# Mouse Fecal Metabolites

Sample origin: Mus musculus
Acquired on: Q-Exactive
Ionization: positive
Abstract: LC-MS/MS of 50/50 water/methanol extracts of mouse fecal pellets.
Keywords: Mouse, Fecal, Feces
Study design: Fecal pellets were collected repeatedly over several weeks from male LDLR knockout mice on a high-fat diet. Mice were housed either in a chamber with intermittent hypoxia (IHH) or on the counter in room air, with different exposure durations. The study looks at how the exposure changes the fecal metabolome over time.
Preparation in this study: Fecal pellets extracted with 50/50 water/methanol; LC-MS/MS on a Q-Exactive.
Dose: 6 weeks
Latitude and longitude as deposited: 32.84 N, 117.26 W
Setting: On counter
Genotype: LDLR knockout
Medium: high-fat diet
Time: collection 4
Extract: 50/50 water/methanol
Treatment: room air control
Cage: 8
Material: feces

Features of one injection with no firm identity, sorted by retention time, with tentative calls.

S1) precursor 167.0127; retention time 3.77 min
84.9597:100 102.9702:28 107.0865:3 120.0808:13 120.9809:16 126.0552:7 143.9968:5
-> Reads as inorganic or metal-containing ion.

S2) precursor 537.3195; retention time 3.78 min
60.0812:30[C3H10N+] 85.0285:100[C4H5O2+] 95.0857:32[C7H11+] 126.0221:98[C2H8NO3S+] 144.1037:21 148.0045:26 385.3091:31[C21H41N2O4+] 412.3055:36[C23H42NO5+] 413.3123:21 537.3192:66[C25H49N2O8S+ (precursor)]
-> Ion C25H49N2O8S+, likely [M+H]+ of C25H48N2O8S; structure open. This scan alone may not settle the call.
Possible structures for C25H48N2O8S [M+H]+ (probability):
  C[N+](C)(C)CC(CC(=O)[O-])OC(=O)CCCCCCCCCCCCCCC(=O)NCCS(=O)(=O)O (in silico): 17%
  none of these: 83%

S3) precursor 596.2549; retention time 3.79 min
126.0220:86[C2H8NO3S+] 199.1482:15[C15H19+] 208.0638:24[C7H14NO4S+] 209.1325:28[C16H17+] 227.1430:27[C16H19O+] 319.2413:36[C24H31+] 337.2517:72[C24H33O+] 338.2550:20 462.2671:100[C22H40NO9+] 463.2705:33
-> [M+H]+ of C26H45NO10S2; a weak lead is 3-Sulfocholyltaurine, CC(CCC(=O)NCCS(=O)(=O)O)C1CCC2C3C(O)CC4CC(OS(=O)(=O)O)CCC4(C)C3CC(O)C12C or something close to it. Class: Steroids and steroid derivatives.
Possible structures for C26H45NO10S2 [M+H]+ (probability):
  3-Sulfocholyltaurine, CC(CCC(=O)NCCS(=O)(=O)O)C1CCC2C3C(O)CC4CC(OS(=O)(=O)O)CCC4(C)C3CC(O)C12C: 40%
  CC(CCC(=O)NCCS(=O)(=O)O)C1CCC2C3C(OS(=O)(=O)O)CC4CC(O)CCC4(C)C3CC(O)C12C: 13%
  CC(CCC(=O)NCCS(=O)(=O)O)C1CCC2C3C(OS(=O)(=O)O)C(O)C4CC(O)CCC4(C)C3CCC12C: 6%
  none of these: 41%

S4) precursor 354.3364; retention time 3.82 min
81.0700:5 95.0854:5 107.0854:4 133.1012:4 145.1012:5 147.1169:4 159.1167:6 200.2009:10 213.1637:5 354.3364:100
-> By mass alone: 147.1169 C11H15+, 145.1012 C11H13+, 133.1012 C10H13+, 107.0854 C8H11+, 95.0854 C7H11+, 81.0700 C6H9+.

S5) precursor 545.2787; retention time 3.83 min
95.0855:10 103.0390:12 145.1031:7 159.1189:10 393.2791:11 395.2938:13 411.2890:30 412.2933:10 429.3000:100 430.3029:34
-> By mass alone: 103.0390 C4H7O3+, 95.0855 C7H11+.

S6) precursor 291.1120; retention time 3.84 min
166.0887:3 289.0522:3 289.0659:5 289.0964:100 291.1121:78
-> Tentative formulas, best first: C10H19N4O4S+ (77% of fragment height).

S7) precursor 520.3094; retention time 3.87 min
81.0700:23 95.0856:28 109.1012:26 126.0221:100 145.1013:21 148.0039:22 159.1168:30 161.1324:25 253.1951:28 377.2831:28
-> By mass alone: 161.1324 C12H17+, 159.1168 C12H15+, 145.1013 C11H13+, 109.1012 C8H13+, 95.0856 C7H11+, 81.0700 C6H9+. Tentative formulas, best first: C29H46NO5S+ (96% of fragment height). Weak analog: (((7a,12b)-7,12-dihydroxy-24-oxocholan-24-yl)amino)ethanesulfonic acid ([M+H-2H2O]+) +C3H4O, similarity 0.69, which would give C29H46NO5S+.

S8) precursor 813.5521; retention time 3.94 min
323.2361:26[C23H31O+] 351.2317:46[C24H31O2+] 353.2472:27[C24H33O2+] 355.2627:89[C24H35O2+] 369.2422:100[C24H33O3+] 370.2452:28 371.2575:30[C24H35O3+] 373.2734:36[C24H37O3+] 387.2528:73[C24H35O4+] 405.2637:40[C24H37O5+]
-> Best ion formula, uncertain: C48H77O10+. Class: Steroids and steroid derivatives.

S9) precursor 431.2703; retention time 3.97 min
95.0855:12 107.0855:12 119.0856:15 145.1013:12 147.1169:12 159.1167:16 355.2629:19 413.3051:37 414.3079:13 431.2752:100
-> By mass alone: 159.1167 C12H15+, 147.1169 C11H15+, 145.1013 C11H13+, 119.0856 C9H11+, 107.0855 C8H11+, 95.0855 C7H11+.

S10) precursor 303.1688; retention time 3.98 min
124.0758:15[C7H10NO+] 148.0757:14[C9H10NO+] 166.0862:14[C9H12NO2+] 180.1019:48[C10H14NO2+] 181.1054:6 230.1410:5 243.1488:85[C15H19N2O+ (loss of C2H4O2)] 244.1521:19 285.1590:4[C17H21N2O2+ (loss of H2O)] 303.1692:100[C17H23N2O3+ (precursor)]
-> [M+H]+ of C17H22N2O3; a weak lead is CCC1=C(C)C(=O)NC1=Cc1[nH]c(C)c(CCC(=O)O)c1C or something close to it.
Possible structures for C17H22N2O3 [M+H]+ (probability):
  CCC1=C(C)C(=O)NC1=Cc1[nH]c(C)c(CCC(=O)O)c1C: 36%
  CCC1=C(CC)C(=Cc2[nH]cc(CCC(=O)O)c2C)NC1=O: 3%
  none of these: 61%

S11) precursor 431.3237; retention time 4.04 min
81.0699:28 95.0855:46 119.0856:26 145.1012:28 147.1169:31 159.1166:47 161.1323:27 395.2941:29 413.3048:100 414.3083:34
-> By mass alone: 161.1323 C12H17+, 159.1166 C12H15+, 147.1169 C11H15+, 145.1012 C11H13+, 119.0856 C9H11+, 95.0855 C7H11+, 81.0699 C6H9+.

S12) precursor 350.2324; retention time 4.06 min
195.1170:10 251.1789:39[C19H23+ (loss of CH9NO4)] 252.1823:8 269.1894:100[C19H25O+ (loss of CH7NO3)] 270.1929:22 287.1997:7[C19H27O2+ (loss of CH5NO2)] 297.1844:14[C20H25O2+ (loss of 2 H2O + NH3)] 305.2099:18[C19H29O3+ (loss of CH3NO)] 315.1948:75[C20H27O3+ (loss of H2O + NH3)] 316.1984:18
-> [M+NH4]+ of C20H28O4; a weak lead is CC(C)(O)c1ccc2c(c1)C(O)CC1C(C)(C(=O)O)CCCC21C or something close to it.
Possible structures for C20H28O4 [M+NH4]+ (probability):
  CC(C)(O)c1ccc2c(c1)C(O)CC1C(C)(C(=O)O)CCCC21C: 28%
  CC(CO)c1ccc2c(c1)C(O)CC1C(C)(C(=O)O)CCCC21C: 12%
  1beta,7beta-Dihydroxydehydroabietic acid, CC(C)c1ccc2c(c1)C(O)CC1C(C)(C(=O)O)CCC(O)C21C: 5%
  CC(C)(O)c1ccc2c(c1)CCC1C(C)(C(=O)O)CCC(O)C21C: 3%
  CC(O)(CO)c1ccc2c(c1)CCC1C(C)(C(=O)O)CCCC21C: 3%
  none of these: 49%

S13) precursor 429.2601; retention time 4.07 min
95.0855:7[C7H11+] 133.0649:10[C9H9O+] 145.1012:5[C11H13+] 159.1167:8[C12H15+] 161.1324:5[C12H17+] 353.2468:9 371.2581:9 395.2953:5 413.3051:18 429.2609:100[C24H38NaO5+ (precursor)]
-> Ion C24H38NaO5+, likely [M+Na]+ of C24H38O5; structure open. Class: Steroids and steroid derivatives.
Possible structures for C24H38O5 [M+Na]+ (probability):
  3alpha,6beta,7beta-Trihydroxy-5beta-chol-22-en-24-oic Acid, CC(C=CC(=O)O)C1CCC2C3C(O)C(O)C4CC(O)CCC4(C)C3CCC12C: 9%
  7-Ketodeoxycholic acid, CC(CCC(=O)O)C1CCC2C3C(=O)CC4CC(O)CCC4(C)C3CC(O)C12C: 9%
  none of these: 82%

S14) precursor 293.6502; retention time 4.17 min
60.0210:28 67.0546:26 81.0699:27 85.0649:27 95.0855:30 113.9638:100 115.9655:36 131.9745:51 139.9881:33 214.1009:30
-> By mass alone: 81.0699 C6H9+, 67.0546 C5H7+.

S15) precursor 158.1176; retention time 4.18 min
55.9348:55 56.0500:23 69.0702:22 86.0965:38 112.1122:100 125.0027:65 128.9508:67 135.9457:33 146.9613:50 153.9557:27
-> The ion is C8H16NO2+. This scan alone may not settle the call. Much of the strong signal is not assigned to this ion.

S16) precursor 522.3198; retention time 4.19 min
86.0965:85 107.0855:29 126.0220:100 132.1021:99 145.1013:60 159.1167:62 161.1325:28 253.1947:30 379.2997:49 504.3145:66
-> By mass alone: 161.1325 C12H17+, 159.1167 C12H15+, 145.1013 C11H13+, 107.0855 C8H11+, 86.0965 C5H12N+. Commonly read as 86.0965 (leucine or isoleucine immonium), though other structures fit.

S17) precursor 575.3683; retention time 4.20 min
126.0220:94[C2H8NO3S+] 145.1012:39[C11H13+] 159.1169:40[C12H15+] 250.1102:20[C10H20NO4S+] 253.1946:27[C19H25+] 379.2992:51 504.3141:100[C29H46NO4S+ (loss of H9NO3)] 505.3166:37 522.3250:80[C29H48NO5S+ (loss of 2 H2O + NH3)] 523.3278:23
-> [M+NH4]+ of C29H51NO7S; a weak lead is CC(CCCC(C)C1CCC2C3C(O)CC4CC(O)CCC4(C)C3CC(O)C12C)C(=O)NCCS(=O)(=O)O or something close to it. Class: Steroids and steroid derivatives.
Possible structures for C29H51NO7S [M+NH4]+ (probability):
  CC(CCCC(C)C1CCC2C3C(O)CC4CC(O)CCC4(C)C3CC(O)C12C)C(=O)NCCS(=O)(=O)O: 27%
  CC(CCCC(C)C1CCC2C3C(O)CC4CC(O)CC(O)C4(C)C3CCC12C)C(=O)NCCS(=O)(=O)O: 3%
  none of these: 70%

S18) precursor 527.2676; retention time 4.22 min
119.0856:15[C9H11+] 143.0857:17[C11H11+] 145.1013:29[C11H13+] 249.1634:16[C19H21+] 267.1736:27[C19H23O+] 393.2785:70 394.2823:20 411.2894:100 412.2929:33 429.3001:30[C27H41O4+ (loss of H2O4S)]
-> Ion C27H43O8S+, likely [M+H]+ of C27H42O8S; structure open. Class: Steroids and steroid derivatives.

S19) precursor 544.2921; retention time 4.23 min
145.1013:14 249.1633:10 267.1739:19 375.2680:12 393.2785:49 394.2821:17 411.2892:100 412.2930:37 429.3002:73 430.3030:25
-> The ion is C27H46NO8S+.

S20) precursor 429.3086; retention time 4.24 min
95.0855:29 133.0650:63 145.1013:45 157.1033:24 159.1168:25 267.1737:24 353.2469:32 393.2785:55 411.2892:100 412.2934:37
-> By mass alone: 159.1168 C12H15+, 145.1013 C11H13+, 95.0855 C7H11+.

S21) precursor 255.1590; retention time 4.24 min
57.0704:8[C4H9+] 109.1013:19[C8H13+] 137.0963:7[C9H13O+] 139.0755:13[C8H11O2+] 149.1324:12[C11H17+] 151.1483:11[C11H19+] 167.1430:7[C11H19O+ (loss of C3H4O3)] 195.1383:100[C12H19O2+ (loss of C2H4O2)] 196.1416:16 255.1627:9
-> Ion C14H23O4+, likely [M+H]+ of C14H22O4; structure open.

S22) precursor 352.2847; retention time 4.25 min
145.1013:23[C11H13+] 151.1118:26[C10H15O+] 157.1011:34[C12H13+] 159.1167:28[C12H15+] 281.2256:39[C21H29+ (loss of H9NO3)] 299.2361:100[C21H31O+ (loss of 2 H2O + NH3)] 300.2393:26 317.2482:88[C21H33O2+ (loss of H2O + NH3)] 318.2512:27 335.2365:41
-> Ion C21H38NO3+, likely [M+NH4]+ of C21H34O3; structure open. Class: Steroids and steroid derivatives.
Possible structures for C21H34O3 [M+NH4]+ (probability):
  CC(=O)C1CCC2C3CC(O)C4CC(O)CCC4(C)C3CCC12C: 34%
  5alpha-pregnan-3alpha,11beta-diol-20-one, CC(=O)C1CCC2C3CCC4CC(O)CCC4(C)C3C(O)CC12C: 24%
  CC(=O)C1(O)CCC2C3CCC4CC(O)CCC4(C)C3CCC21C: 7%
  3alpha,12alpha-Dihydroxy-5beta-pregnan-20-one, CC(=O)C1CCC2C3CCC4CC(O)CCC4(C)C3CC(O)C12C: 6%
  CCC1C(=O)CC2C3CCC4CC(O)C(O)CC4(C)C3CCC12C: 3%
  none of these: 26%

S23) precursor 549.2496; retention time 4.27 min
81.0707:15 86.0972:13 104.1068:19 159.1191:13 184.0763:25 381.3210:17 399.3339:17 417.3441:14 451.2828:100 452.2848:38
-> By mass alone: 104.1068 C5H14NO+, 86.0972 C5H12N+, 81.0707 C6H9+. Commonly read as 104.1068 (choline), though other structures fit.

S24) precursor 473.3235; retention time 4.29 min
95.0855:57[C7H11+] 97.0657:100[C6H9O+] 119.0857:59[C9H11+] 133.1015:48[C10H13+] 159.1190:72 161.1323:76[C12H17+] 199.1488:50[C15H19+] 431.2766:95[C26H39O5+ (loss of C3H6)] 432.2804:69 455.3157:59[C29H43O4+ (loss of H2O)]
-> Ion C29H45O5+, likely [M+H]+ of C29H44O5; structure open. This scan alone may not settle the call.

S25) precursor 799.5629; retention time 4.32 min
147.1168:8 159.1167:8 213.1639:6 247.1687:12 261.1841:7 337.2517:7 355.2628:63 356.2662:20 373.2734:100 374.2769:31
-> By mass alone: 159.1167 C12H15+, 147.1168 C11H15+.

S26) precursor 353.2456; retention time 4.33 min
95.0854:64[C7H11+] 105.0698:63[C8H9+] 107.0855:77[C8H11+] 119.0856:58[C9H11+] 133.1012:64[C10H13+] 145.1012:82[C11H13+] 147.1168:82[C11H15+] 159.1167:100[C12H15+] 199.1482:54[C15H19+] 213.1637:97[C16H21+]
-> Best ion formula, uncertain: C24H33O2+. This scan alone may not settle the call.

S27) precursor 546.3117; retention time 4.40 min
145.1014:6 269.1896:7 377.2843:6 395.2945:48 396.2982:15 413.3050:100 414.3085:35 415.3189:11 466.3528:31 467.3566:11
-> Best ion formula, uncertain: C27H48NO8S+. This scan alone may not settle the call.

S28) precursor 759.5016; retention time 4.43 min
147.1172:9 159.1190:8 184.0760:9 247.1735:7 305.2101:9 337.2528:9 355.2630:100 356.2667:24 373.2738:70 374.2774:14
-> By mass alone: 147.1172 C11H15+.

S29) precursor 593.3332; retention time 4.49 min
124.0758:10[C7H10NO+] 180.1019:100[C10H14NO2+] 181.1052:10 303.1693:44[C17H23N2O3+] 304.1725:9 343.1648:3 344.1716:3 468.2493:3
-> [M+H]+ of C33H44N4O6; best candidate, uncertain: Urobilinogen, CCC1=C(C)C(Cc2[nH]c(Cc3[nH]c(CC4NC(=O)C(C)=C4CC)c(C)c3CCC(=O)O)c(CCC(=O)O)c2C)NC1=O. Class: Tetrapyrroles and derivatives.
Possible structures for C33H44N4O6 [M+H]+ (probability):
  Urobilinogen, CCC1=C(C)C(Cc2[nH]c(Cc3[nH]c(CC4NC(=O)C(C)=C4CC)c(C)c3CCC(=O)O)c(CCC(=O)O)c2C)NC1=O: 65%
  CCC1=C(C)C(Cc2[nH]c(Cc3[nH]c(CC4NC(=O)C(CC)=C4C)c(C)c3CCC(=O)O)c(CCC(=O)O)c2C)NC1=O: 6%
  none of these: 29%

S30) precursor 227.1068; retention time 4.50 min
91.0542:34[C7H7+] 105.0711:7[C8H9+] 117.0700:34[C9H9+] 121.0649:20[C8H9O+] 129.0703:7[C10H9+ (loss of C5H6O2)] 131.0861:7[C10H11+ (loss of C5H4O2)] 143.0857:11[C11H11+ (loss of C4H4O2)] 149.0597:27[C9H9O2+ (loss of C6H6)] 167.0880:10 227.1066:100[C15H15O2+ (precursor)]
-> [M+H]+ of C15H14O2; best candidate, uncertain: Pinosylvin methyl ether, COc1cc(O)cc(C=Cc2ccccc2)c1.
Possible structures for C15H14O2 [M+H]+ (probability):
  Pinosylvin methyl ether, COc1cc(O)cc(C=Cc2ccccc2)c1: 64%
  C=C1C(OC)=CC(=O)C1C=Cc1ccccc1: 4%
  5-methoxy-2-[(E)-2-phenylethenyl]phenol, COc1ccc(C=Cc2ccccc2)c(O)c1: 3%
  none of these: 29%

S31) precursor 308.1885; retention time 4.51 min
57.0703:13[C4H9+] 67.0551:8[C5H7+] 71.0858:10[C5H11+] 81.0701:12[C6H9+] 83.0858:10[C6H11+] 85.1021:8[C6H13+] 95.0856:21[C7H11+] 109.1013:13[C8H13+] 126.0221:100[C2H8NO3S+] 274.0959:7
-> Ion C14H30NO4S+, likely [M+H]+ of C14H29NO4S; structure open. Class: Fatty Acyls.
Possible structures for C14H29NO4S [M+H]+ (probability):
  Tau-C12:0, CCCCCCCCCCCC(=O)NCCS(=O)(=O)O: 20%
  none of these: 80%

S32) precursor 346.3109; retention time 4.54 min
58.0656:20[C3H8N+] 91.0542:52[C7H7+] 92.0576:4 126.0236:3 254.2475:25[C16H32NO+ (loss of C7H8)] 255.2511:5 256.2632:4[C16H34NO+ (loss of C7H6)] 285.1985:4 286.2035:4 346.3102:100[C23H40NO+ (precursor)]
-> [M]+ of C23H40NO; a weak lead is CC(=O)CCCCCCCCCCCC[N+](C)(C)Cc1ccccc1 or something close to it. Class: Benzene and substituted derivatives.
Possible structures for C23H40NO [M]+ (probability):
  CC(=O)CCCCCCCCCCCC[N+](C)(C)Cc1ccccc1: 69%
  none of these: 31%

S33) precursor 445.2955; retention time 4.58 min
81.0700:13[C6H9+] 95.0865:17[C7H11+] 133.0649:100[C9H9O+] 155.0857:28[C12H11+] 173.0962:21[C12H13O+] 183.1170:16[C14H15+] 369.2421:15[C24H33O3+ (loss of C3H8O2)] 427.2841:81[C27H39O4+ (loss of H2O)] 428.2882:27 445.2965:14[C27H41O5+ (precursor)]
-> Best ion formula, uncertain: C27H41O5+.
Possible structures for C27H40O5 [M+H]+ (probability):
  calcitriol 26,23-lactone, C=C1C(=CC=C2CCCC3(C)C2CCC3C(C)CC2CC(C)(O)C(=O)O2)CC(O)CC1O: 11%
  none of these: 89%

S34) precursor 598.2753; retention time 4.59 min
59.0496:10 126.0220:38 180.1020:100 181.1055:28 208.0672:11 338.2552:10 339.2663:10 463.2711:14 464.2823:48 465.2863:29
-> By mass alone: 59.0496 C3H7O+.
